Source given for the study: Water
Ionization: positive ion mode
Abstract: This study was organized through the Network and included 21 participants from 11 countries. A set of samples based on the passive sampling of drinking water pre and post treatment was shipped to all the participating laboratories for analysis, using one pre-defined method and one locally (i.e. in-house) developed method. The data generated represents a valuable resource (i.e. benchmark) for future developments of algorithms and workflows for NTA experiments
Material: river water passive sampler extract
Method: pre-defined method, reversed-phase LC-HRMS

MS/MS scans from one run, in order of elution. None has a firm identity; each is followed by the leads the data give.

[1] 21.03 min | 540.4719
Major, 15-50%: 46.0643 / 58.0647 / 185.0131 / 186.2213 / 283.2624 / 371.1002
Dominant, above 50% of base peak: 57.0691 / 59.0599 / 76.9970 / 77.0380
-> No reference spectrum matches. Formula: undetermined. Small ions: 58.0647 C3H8N+.

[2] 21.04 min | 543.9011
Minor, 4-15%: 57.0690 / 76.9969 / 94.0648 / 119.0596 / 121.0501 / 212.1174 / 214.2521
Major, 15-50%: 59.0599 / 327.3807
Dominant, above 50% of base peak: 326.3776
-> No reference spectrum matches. Formula: undetermined. Small ions: 121.0501 C4H9O4+, 94.0648 C6H8N+.

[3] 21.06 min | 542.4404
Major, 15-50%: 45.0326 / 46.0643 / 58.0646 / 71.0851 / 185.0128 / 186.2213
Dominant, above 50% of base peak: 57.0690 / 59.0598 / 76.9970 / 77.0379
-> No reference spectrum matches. Formula: undetermined. Small ions: 71.0851 C5H11+.

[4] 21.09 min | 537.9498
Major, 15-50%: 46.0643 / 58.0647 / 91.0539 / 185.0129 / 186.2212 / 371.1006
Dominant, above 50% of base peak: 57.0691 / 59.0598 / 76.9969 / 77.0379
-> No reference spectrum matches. Formula: undetermined. Small ions: 91.0539 C7H7+, 58.0647 C3H8N+. Possible markers: 91.0539 (benzyl or tropylium).

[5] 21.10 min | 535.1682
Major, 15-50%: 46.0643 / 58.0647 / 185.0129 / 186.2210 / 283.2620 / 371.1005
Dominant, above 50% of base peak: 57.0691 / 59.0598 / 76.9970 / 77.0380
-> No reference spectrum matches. Formula: undetermined. Small ions: 58.0647 C3H8N+.

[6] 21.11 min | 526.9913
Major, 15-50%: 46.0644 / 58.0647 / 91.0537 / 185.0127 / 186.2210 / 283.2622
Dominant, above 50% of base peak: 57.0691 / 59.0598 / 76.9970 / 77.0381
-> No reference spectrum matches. Formula: undetermined.

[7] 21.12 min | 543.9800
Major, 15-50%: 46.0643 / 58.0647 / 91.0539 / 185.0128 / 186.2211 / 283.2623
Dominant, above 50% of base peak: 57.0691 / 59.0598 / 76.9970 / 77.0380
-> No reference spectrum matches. Formula: undetermined. Small ions: 91.0539 C7H7+, 58.0647 C3H8N+. Possible markers: 91.0539 (benzyl or tropylium).

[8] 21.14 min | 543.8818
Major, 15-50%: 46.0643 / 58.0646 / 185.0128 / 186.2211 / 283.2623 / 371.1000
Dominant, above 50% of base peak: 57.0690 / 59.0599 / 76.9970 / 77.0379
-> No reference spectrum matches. Formula: undetermined.

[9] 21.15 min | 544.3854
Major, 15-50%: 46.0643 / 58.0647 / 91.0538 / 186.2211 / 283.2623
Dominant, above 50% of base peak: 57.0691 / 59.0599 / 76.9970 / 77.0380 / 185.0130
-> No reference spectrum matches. Formula: undetermined. Small ions: 58.0647 C3H8N+.

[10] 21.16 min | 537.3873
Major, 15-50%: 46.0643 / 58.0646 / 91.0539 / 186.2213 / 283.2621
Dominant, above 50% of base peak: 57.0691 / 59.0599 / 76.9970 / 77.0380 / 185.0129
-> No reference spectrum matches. Formula: undetermined. Small ions: 91.0539 C7H7+. Possible markers: 91.0539 (benzyl or tropylium).

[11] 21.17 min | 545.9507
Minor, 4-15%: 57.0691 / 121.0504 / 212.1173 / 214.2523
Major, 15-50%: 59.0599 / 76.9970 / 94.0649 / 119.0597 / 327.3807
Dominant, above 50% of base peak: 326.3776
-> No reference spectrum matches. Formula: undetermined. Small ions: 94.0649 C6H8N+, 59.0599 C2H7N2+.

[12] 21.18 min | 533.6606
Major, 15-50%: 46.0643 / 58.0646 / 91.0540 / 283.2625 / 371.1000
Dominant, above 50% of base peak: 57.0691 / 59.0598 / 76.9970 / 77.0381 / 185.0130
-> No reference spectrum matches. Formula: undetermined. Small ions: 91.0540 C7H7+. Possible markers: 91.0540 (benzyl or tropylium).

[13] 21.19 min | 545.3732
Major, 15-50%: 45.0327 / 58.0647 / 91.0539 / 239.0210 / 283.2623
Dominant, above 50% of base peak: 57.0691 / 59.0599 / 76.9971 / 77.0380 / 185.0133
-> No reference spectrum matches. Formula: undetermined. Small ions: 91.0539 C7H7+, 58.0647 C3H8N+. Possible markers: 91.0539 (benzyl or tropylium).

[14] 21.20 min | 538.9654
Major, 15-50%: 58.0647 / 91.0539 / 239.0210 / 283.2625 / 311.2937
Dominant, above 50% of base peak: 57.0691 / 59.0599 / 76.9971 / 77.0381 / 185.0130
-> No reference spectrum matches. Formula: undetermined. Small ions: 91.0539 C7H7+. Possible markers: 91.0539 (benzyl or tropylium).

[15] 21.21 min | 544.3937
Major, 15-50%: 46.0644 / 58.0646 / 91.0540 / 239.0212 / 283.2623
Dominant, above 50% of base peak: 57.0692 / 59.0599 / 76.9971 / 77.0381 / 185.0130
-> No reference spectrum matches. Formula: undetermined. Small ions: 91.0540 C7H7+. Possible markers: 91.0540 (benzyl or tropylium).

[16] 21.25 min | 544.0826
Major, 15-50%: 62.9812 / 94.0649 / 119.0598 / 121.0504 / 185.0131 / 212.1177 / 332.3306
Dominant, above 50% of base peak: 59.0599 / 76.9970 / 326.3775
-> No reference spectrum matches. Formula: undetermined. Small ions: 94.0649 C6H8N+.

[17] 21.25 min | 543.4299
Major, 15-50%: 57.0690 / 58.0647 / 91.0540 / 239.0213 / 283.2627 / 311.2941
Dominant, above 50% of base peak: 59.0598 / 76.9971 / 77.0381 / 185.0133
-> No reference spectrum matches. Formula: undetermined. Small ions: 91.0540 C7H7+, 58.0647 C3H8N+. Possible markers: 91.0540 (benzyl or tropylium).

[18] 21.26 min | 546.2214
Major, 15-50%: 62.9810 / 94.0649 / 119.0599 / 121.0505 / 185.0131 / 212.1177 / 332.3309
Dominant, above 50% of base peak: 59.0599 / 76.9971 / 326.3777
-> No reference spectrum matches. Formula: undetermined. Small ions: 121.0505 C5H5N4+, 94.0649 C6H8N+.

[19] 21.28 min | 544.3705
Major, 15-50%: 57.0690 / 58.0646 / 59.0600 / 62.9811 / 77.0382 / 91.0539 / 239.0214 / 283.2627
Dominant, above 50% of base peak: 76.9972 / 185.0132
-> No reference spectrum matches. Formula: undetermined. Small ions: 91.0539 C7H7+, 77.0382 C6H5+, 59.0600 C2H7N2+. Possible markers: 91.0539 (benzyl or tropylium).

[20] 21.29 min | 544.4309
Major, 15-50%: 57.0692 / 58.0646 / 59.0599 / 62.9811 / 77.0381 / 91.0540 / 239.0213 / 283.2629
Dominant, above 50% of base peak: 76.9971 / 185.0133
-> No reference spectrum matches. Formula: undetermined. Small ions: 91.0540 C7H7+. Possible markers: 91.0540 (benzyl or tropylium).

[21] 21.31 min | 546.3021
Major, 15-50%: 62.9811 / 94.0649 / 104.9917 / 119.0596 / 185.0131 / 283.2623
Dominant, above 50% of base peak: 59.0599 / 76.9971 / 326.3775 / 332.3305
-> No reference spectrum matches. Formula: undetermined. Small ions: 94.0649 C6H8N+.

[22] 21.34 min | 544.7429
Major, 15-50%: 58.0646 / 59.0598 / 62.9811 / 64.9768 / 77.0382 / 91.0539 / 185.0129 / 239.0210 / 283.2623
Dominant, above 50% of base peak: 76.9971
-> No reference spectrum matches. Formula: undetermined. Small ions: 91.0539 C7H7+, 77.0382 C6H5+. Possible markers: 91.0539 (benzyl or tropylium).

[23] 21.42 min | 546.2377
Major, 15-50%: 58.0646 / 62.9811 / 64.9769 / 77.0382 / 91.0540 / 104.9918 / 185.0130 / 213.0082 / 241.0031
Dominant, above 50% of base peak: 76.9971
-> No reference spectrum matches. Formula: undetermined. Small ions: 91.0540 C7H7+, 77.0382 C6H5+. Possible markers: 91.0540 (benzyl or tropylium).

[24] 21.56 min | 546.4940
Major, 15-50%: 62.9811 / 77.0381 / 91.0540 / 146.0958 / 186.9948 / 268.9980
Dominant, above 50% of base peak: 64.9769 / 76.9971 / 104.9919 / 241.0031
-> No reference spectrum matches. Formula: undetermined. Small ions: 91.0540 C7H7+. Possible markers: 91.0540 (benzyl or tropylium).

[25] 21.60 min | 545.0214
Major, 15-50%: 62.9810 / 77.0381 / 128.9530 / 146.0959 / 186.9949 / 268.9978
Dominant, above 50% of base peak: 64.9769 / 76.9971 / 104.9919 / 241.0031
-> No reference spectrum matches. Formula: undetermined.

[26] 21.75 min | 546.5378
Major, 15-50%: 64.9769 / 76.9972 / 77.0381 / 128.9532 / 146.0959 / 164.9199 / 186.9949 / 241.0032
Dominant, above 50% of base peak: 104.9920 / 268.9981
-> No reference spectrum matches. Formula: undetermined.

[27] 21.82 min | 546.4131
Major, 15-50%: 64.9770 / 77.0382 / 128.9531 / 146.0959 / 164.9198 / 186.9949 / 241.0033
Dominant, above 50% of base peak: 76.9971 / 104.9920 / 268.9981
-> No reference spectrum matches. Formula: undetermined. Small ions: 77.0382 C6H5+.

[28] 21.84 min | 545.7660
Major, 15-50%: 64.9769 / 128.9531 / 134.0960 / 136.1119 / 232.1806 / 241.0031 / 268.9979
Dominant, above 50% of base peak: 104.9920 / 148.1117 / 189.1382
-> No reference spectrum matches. Formula: undetermined. Small ions: 136.1119 C9H14N+.

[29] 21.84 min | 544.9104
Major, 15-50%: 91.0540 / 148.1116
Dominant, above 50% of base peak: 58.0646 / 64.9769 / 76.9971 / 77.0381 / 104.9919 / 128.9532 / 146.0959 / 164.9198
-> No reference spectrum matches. Formula: undetermined. Small ions: 91.0540 C7H7+. Possible markers: 91.0540 (benzyl or tropylium).

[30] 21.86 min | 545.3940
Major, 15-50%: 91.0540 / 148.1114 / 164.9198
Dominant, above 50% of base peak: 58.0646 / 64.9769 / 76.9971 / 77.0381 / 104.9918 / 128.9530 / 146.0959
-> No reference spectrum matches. Formula: undetermined. Small ions: 91.0540 C7H7+. Possible markers: 91.0540 (benzyl or tropylium).
